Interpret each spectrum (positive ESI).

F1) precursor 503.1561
[(72.9629 3),(149.0449 4) (C5H9O5+),(167.0554 4),(181.1993 3),(207.0323 3),(239.0950 4),(281.0517 5),(289.9526 3),(299.0622 14),(319.3117 3),(327.0865 6) (C18H15O6+),(327.1260 100) (C19H20ClN2O+),(327.1568 4),(379.9080 3),(413.1541 3),(415.0385 5),(468.1392 3),(503.1569 78) (C25H28ClN2O7+ precursor)]
Call: [M+H]+ of C25H27ClN2O7; a weak lead is O=C(O)C1OC(Oc2cnc3c(c2)CCc2cc(Cl)ccc2C3=C2CCNCC2)C(O)C(O)C1O or something close to it. Class: Organooxygen compounds. Collision energy 20.
Candidates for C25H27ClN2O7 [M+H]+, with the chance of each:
O=C(O)C1OC(Oc2cnc3c(c2)CCc2cc(Cl)ccc2C3=C2CCNCC2)C(O)C(O)C1O (65%)
not listed (35%)

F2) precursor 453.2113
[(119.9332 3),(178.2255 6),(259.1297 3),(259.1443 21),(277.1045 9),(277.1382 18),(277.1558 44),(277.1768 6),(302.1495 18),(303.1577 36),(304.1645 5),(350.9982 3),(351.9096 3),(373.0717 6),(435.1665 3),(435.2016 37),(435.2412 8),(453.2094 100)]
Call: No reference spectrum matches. Candidate ion formulas, none certain: C22H28F3N4O3+ (score 0.16, explains 69%). Mass differences fit H2O to 435.2016. Collision energy 20.

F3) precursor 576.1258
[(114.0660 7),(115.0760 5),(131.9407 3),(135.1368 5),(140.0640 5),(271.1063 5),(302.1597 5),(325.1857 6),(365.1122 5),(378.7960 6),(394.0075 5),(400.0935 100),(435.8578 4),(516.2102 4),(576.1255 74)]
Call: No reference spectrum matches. Formula: undetermined. Mass differences fit C6H8O6 to 400.0935. Fragments with one fitting formula: 114.0660 C4H8N3O+. Collision energy 20.

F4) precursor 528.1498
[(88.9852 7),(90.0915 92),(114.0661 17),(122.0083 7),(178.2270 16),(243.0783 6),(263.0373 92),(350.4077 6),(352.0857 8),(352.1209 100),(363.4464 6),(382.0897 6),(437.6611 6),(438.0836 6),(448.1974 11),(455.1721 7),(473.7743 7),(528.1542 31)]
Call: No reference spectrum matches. Formula: undetermined. Fragments with one fitting formula: 114.0661 C4H8N3O+, 90.0915 C4H12NO+. Collision energy 20.

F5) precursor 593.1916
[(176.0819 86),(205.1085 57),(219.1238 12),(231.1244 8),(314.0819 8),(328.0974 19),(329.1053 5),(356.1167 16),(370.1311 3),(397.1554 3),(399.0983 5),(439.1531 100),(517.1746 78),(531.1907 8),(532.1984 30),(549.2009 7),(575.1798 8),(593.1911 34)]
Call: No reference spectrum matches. Formula: undetermined. Collision energy 25.

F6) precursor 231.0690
[(79.0546 33) (C6H7+),(83.0494 29) (C5H7O+),(84.9600 18),(95.0496 20) (C6H7O+),(107.0495 100) (C7H7O+),(111.0441 12) (C6H7O2+),(125.0598 14) (C7H9O2+),(135.0444 41) (C8H7O2+),(160.0759 9),(160.9851 13),(174.9003 9),(185.0967 9),(190.0176 13),(192.9108 15),(208.0059 10),(208.0284 41),(213.1060 12),(226.0392 24)]
Call: Tentative composition C10H15O4S+. The call may need more than this one scan. Collision energy 25.

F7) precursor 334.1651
[(130.0653 2),(196.1334 51) (C11H18NO2+),(221.0922 3),(251.8991 1),(269.8720 1),(287.8824 1),(288.8803 1),(334.1652 100) (C18H24NO5+ precursor)]
Call: Tentative composition C18H24NO5+. Collision energy 20.

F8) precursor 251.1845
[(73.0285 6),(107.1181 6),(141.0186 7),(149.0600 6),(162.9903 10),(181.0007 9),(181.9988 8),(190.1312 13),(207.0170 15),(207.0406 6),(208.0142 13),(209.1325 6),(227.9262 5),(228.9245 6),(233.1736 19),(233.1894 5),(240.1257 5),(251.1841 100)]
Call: Tentative composition C15H24NO2+. The selected precursor is its M+1 isotope peak. Collision energy 20.

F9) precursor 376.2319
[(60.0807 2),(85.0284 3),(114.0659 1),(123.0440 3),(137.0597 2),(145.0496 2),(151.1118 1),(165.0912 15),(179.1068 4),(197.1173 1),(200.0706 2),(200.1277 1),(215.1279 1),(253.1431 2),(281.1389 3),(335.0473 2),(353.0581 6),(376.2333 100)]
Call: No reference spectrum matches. Formula: undetermined. Fragments with one fitting formula: 165.0912 C10H13O2+, 151.1118 C10H15O+, 145.0496 C6H9O4+, 123.0440 C7H7O2+, 114.0659 C4H8N3O+, 85.0284 C4H5O2+, 60.0807 C3H10N+. Collision energy 20.

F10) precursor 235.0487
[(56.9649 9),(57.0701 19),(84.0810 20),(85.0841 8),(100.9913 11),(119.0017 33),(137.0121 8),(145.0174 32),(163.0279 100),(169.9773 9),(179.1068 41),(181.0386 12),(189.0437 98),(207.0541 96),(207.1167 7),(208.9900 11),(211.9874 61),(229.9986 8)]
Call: Likely metal adduct ion. Collision energy 25.

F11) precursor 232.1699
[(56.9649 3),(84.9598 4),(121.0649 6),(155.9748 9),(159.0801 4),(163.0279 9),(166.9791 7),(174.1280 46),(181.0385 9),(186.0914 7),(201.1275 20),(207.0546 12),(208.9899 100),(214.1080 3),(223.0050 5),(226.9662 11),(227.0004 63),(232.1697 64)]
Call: Tentative composition C15H22NO+. Much of the strong signal is not assigned to this ion. Collision energy 20.

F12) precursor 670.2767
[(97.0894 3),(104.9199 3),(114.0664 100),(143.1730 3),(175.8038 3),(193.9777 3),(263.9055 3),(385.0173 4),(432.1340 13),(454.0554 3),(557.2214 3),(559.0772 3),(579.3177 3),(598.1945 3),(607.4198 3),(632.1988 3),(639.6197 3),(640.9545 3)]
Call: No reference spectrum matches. Candidate ion formulas, none certain: C37H40N3O9+ (score 0.10, explains 47%). Fragments with one fitting formula: 114.0664 C4H8N3O+. Collision energy 20.

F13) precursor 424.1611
[(74.0348 5),(172.0759 11) (C11H10NO+),(173.0966 39) (C12H13O+),(185.0966 100) (C13H13O+),(195.1387 5) (C12H19O2+),(200.1075 97) (C13H14NO+),(218.1182 81) (C13H16NO2+),(230.7922 5),(232.9281 7),(248.1282 47) (C14H18NO3+),(249.1105 14),(251.9005 6),(262.8787 5),(312.8437 4),(394.1503 27) (C19H24NO8+),(401.1098 6),(419.6605 5),(424.1623 53) (C20H26NO9+ precursor)]
Call: C20H26NO9+; most likely C20H25NO9 as [M+H]+. No structure assigned. This scan alone may not settle the call. Collision energy 20.

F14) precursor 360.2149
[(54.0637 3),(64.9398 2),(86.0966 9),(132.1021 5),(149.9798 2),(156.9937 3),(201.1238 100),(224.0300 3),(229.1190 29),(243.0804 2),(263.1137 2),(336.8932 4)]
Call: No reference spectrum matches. Formula: undetermined. Fragments with one fitting formula: 132.1021 C6H14NO2+, 86.0966 C5H12N+. Collision energy 20.

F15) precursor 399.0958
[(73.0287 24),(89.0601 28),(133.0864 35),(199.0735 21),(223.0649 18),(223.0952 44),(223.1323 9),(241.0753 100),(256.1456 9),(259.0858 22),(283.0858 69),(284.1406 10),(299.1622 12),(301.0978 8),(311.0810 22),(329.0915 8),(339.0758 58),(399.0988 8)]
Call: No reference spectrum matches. Formula: undetermined. Mass differences fit C2H4O2 to 339.0758. Fragments with one fitting formula: 133.0864 C6H13O3+, 89.0601 C4H9O2+, 73.0287 C3H5O2+. Collision energy 20.

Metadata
Species named by the depositors: Homo sapiens
Study: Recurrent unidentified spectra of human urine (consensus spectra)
